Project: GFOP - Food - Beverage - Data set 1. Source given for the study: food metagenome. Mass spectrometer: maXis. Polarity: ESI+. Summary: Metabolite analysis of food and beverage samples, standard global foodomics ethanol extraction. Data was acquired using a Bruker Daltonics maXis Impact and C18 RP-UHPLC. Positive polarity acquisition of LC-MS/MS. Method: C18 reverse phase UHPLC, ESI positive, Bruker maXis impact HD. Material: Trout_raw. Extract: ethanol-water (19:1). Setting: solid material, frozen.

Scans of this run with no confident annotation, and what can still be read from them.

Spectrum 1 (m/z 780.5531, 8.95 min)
146.981 (0.23) [C2H5NaO4P+]  184.073 (1.00)  386.275 (0.06)  387.281 (0.06)  575.498 (0.10)  597.484 (0.19)  598.492 (0.10)  637.518 (0.07)  721.478 (0.16) [C39H71NaO8P+ (loss of C3H9N)]  722.485 (0.07)  780.552 (0.29) [C42H80NNaO8P+ precursor]
Call: Tentative composition C42H80NNaO8P+. Class: Glycerophospholipids.

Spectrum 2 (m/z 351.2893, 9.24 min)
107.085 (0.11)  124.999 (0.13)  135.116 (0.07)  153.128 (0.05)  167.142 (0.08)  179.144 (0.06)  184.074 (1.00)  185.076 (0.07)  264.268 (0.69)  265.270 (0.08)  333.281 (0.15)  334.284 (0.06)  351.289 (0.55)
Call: Small ions: 153.128 C10H17O+, 135.116 C10H15+, 107.085 C8H11+.

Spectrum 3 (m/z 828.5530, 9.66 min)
86.096 (0.06) [C5H12N+]  146.981 (0.40) [C2H5NaO4P+]  184.073 (1.00)  185.076 (0.07)  623.504 (0.21)  624.508 (0.04)  645.487 (0.63)  646.489 (0.37)  647.495 (0.08)  769.479 (0.53) [C43H71NaO8P+ (loss of C3H9N)]  770.481 (0.32) [C43H72NaO8P+•]  771.485 (0.09)  826.536 (0.05)  828.548 (0.74) [C46H80NNaO8P+ precursor]
Call: Tentative composition C46H80NNaO8P+. Class: Glycerophospholipids.
